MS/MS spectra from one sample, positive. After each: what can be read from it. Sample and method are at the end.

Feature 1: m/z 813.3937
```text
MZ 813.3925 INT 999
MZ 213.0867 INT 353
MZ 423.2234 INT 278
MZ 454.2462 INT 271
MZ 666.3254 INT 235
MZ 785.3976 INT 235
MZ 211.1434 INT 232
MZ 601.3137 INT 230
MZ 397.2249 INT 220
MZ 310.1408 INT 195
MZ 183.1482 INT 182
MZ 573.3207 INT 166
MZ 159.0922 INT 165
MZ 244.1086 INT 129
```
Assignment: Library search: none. Formula: undetermined. Precursor loses CO to 785.3976. Fragments with one fitting formula: 159.0922 C10H11N2+. Often a marker: 159.0922 (tryptophan immonium); isomers are possible. RT = 322 s

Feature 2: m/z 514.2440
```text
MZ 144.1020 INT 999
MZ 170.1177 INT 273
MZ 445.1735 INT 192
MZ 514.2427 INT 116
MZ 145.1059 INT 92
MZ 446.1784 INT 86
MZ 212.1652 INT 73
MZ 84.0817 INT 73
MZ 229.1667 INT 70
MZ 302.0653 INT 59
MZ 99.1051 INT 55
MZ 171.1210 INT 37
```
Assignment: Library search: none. Formula: undetermined. Fragments with one fitting formula: 170.1177 C9H16NO2+, 144.1020 C7H14NO2+. RT = 328 s

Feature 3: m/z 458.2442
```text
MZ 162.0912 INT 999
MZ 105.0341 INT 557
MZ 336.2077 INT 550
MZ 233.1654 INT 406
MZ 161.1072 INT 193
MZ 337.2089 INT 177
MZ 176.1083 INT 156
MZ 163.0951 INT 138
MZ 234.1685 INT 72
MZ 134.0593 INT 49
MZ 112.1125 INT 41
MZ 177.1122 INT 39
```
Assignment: Tentatively N-[4-[3-benzamidopropyl(benzoyl)amino]butyl]benzamide, O=C(NCCCCN(CCCNC(=O)c1ccccc1)C(=O)c1ccccc1)c1ccccc1 (C28H31N3O3, [M+H]+). Class: Benzene and substituted derivatives. Confidence 0.54. RT = 328 s.
Chance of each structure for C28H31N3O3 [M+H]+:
- N-[4-[3-benzamidopropyl(benzoyl)amino]butyl]benzamide, O=C(NCCCCN(CCCNC(=O)c1ccccc1)C(=O)c1ccccc1)c1ccccc1 (0.54)
- none of these (0.46)
Annotated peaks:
- 105.0341: C7H5O+
- 112.1125: C7H14N+
- 134.0593: C8H8NO+
- 161.1072: C10H13N2+
- 162.0912: C10H12NO+
- 233.1654: C14H21N2O+
- 336.2077: C21H26N3O+

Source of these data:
Source given for the study: food metagenome
Acquired on: maXis
Study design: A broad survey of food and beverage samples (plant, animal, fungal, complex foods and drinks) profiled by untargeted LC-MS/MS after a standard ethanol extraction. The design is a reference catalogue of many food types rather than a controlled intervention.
Material: Lemon_peel
Extract: ethanol-water (19:1)
Setting: solid material, frozen
Method: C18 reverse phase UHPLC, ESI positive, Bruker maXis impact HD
Food category: food_source_plant
Study: GFOP - Food - Beverage - Data set 1
Tags: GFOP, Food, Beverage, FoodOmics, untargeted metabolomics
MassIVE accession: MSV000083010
